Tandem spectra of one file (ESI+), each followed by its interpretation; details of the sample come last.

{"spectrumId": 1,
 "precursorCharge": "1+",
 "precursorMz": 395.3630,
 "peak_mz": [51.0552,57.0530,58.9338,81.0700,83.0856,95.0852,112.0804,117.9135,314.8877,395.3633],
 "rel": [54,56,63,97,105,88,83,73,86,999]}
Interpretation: Best ion formula, uncertain: C24H47N2O2+. Elutes at 475 s.

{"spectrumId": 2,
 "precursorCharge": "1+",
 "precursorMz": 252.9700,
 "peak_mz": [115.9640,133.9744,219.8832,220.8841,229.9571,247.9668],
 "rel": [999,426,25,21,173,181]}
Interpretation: Likely inorganic or metal-containing ion. Confidence 0.80. Elutes at 712 s.

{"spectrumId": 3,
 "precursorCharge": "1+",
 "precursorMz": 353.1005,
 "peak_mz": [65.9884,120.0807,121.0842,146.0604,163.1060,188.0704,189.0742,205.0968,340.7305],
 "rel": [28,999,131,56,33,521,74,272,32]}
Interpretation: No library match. Tentative formulas, best first: C14H18N4O5P+ (score 0.13, explains 86%). Low-mass fragments fit 120.0807 C8H10N+. Often a marker: 120.0807 (phenylalanine immonium); isomers are possible. Elutes at 182 s.

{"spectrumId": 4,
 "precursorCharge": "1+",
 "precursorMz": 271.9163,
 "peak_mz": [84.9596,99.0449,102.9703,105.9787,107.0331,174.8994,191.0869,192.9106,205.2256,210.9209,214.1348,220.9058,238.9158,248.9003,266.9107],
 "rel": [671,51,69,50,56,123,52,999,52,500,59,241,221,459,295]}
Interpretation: Likely inorganic or metal-containing ion. Confidence 0.80. Elutes at 13 s.

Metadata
Source: Homo sapiens
Mass spectrometer: Q Exactive
Study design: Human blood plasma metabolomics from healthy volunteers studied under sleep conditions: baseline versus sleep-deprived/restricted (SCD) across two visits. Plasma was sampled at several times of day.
Sampling clock time: 11:15
Method: C18 positive mode Q Exactive
Extract: methanol-water (4:1)
Clinical group: sleep deprivation
Material: blood plasma
Time: Visit1
Study: ONR Primary - Human-Plasma
